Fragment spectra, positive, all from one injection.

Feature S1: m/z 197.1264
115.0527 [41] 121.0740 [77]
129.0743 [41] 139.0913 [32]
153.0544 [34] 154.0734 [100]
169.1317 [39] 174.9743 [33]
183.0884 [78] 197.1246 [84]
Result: Precursor loses CO to 169.1317. RT = 7.2 min

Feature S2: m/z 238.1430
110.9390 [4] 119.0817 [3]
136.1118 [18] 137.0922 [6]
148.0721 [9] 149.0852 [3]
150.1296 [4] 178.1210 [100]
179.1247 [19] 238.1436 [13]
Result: Precursor loses C2H4O2 to 178.1210. Ion C13H20NO3+, likely [M+H]+ of C13H19NO3; structure open. A better scan would help confirm this. (p = 0.83). RT = 7.2 min

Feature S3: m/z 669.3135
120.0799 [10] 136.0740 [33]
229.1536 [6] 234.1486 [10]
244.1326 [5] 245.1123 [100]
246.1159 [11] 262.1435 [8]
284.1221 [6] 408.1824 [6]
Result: Best ion formula, uncertain: C39H45N2O8+. A better scan would help confirm this. (p = 0.74). RT = 7.2 min

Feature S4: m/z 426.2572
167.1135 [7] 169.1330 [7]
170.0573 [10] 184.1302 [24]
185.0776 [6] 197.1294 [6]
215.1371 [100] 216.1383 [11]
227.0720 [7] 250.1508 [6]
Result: Best ion formula, uncertain: C21H36N3O6+. A better scan would help confirm this. (p = 0.67). RT = 7.2 min

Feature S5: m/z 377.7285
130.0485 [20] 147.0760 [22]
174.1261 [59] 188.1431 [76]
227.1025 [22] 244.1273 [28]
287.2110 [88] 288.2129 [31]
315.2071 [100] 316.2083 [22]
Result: Fragments with one fitting formula: 174.1261 C12H16N+, 130.0485 C5H8NO3+. RT = 7.3 min

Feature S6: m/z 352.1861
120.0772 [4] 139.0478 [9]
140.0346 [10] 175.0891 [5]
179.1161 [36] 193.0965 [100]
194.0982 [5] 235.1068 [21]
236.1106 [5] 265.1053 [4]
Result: Main product ions: 265.1053 C14H17O5+, 235.1068 C12H15N2O3+, 193.0965 C10H13N2O2+, 179.1161 C10H15N2O+. Best ion formula, uncertain: C17H26N3O5+. (p = 0.79). RT = 7.4 min

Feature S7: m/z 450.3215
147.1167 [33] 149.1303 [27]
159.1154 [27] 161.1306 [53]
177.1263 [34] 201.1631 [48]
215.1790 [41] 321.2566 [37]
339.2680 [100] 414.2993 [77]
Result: Precursor loses 2 H2O to 414.2993. Ion formula C26H44NO5+; adduct and structure open. Class: Steroids and steroid derivatives. (p = 1.00). RT = 7.4 min

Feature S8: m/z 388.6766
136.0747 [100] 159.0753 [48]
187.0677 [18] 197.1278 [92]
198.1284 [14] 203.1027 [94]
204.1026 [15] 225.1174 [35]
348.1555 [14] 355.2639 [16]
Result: Unassigned. RT = 7.5 min

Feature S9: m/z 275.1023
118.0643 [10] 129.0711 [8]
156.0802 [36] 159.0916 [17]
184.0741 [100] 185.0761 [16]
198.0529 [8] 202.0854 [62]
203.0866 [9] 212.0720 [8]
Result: Formula candidates: C14H15N2O4+, score 0.96. The first would be C14H14N2O4 as [M+H]+. If C14H15N2O4+: fragments: 202.0854 C12H12NO2+, 184.0741 C12H10NO+, 156.0802 C11H10N+. RT = 7.6 min

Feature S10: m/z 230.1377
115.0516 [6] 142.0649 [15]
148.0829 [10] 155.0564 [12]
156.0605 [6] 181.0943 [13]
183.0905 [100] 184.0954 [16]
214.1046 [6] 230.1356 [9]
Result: Best ion formula, uncertain: C12H16N5+. A better scan would help confirm this. RT = 7.7 min

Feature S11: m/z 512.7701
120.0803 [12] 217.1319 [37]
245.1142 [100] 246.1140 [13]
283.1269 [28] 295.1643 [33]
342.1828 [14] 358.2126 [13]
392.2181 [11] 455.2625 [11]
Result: Fragments with one fitting formula: 120.0803 C8H10N+. RT = 7.8 min

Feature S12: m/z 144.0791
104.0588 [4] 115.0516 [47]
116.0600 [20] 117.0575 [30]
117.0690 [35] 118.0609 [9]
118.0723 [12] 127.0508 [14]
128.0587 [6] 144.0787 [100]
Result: Precursor loses NH3 to 127.0508. Fragments with one fitting formula: 117.0690 C9H9+. RT = 7.9 min

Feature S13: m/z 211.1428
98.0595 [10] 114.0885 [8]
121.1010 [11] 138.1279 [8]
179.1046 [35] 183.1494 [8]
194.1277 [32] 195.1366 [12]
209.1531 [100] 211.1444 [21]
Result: Main product ions: 121.1010 C9H13+, 98.0595 C5H8NO+. Ion formula C11H19N2O2+; adduct and structure open. Much of the strong signal is not assigned to this ion. RT = 7.9 min

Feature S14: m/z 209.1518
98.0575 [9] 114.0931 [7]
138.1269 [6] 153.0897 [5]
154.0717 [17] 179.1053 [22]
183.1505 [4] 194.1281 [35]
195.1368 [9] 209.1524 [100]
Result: Precursor loses C4H8 to 153.0897. Ion C13H21O2+, likely [M+H]+ of C13H20O2; structure open. A better scan would help confirm this. (p = 0.78). RT = 8.0 min

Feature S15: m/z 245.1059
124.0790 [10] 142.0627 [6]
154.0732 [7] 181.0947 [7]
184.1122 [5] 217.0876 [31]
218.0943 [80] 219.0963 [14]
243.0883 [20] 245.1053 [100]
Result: Precursor loses HCN to 218.0943. Ion formula C17H13N2+; adduct and structure open. A better scan would help confirm this. (p = 0.91). RT = 8.0 min

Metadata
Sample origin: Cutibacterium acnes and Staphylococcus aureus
Acquired on: maXis
Study design: Cutibacterium acnes and Staphylococcus aureus were grown alone and together in BHI liquid medium under anaerobic conditions for 3-5 days. Culture supernatants were extracted with XAD16 resin to compare the metabolites of monocultures and cocultures. Medium blanks, solvent blanks and a standard mix were also run.
Preparation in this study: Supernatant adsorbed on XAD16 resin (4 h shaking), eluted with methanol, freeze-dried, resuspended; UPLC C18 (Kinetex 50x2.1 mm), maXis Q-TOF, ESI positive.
Material: culture supernatant XAD16 extract
Medium: BHI liquid medium
Strain: KPA171202 and JE2
Setting: anaerobic culture
Treatment: coculture
Method: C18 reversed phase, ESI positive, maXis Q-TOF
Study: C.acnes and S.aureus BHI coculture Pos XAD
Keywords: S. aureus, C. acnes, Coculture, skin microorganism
